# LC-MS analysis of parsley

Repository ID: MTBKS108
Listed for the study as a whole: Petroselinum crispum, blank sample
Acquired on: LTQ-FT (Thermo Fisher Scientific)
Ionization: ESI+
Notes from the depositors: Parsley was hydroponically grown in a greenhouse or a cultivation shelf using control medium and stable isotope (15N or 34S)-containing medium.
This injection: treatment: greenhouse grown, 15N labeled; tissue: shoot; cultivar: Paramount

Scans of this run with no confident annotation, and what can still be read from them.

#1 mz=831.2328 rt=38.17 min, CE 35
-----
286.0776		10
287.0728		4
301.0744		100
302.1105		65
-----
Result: Tentative composition C39H43O20+. A better scan would help confirm this.

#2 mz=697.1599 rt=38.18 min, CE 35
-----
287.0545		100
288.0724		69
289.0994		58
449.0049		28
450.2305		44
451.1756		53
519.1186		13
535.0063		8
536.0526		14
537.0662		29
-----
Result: Formula candidates: C24H34N4O18P+, score 0.12.

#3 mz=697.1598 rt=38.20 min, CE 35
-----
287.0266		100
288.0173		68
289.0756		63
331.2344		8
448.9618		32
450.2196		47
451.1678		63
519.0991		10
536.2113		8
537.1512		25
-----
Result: Formula candidates: C22H39N2O19P2+, score 0.09.
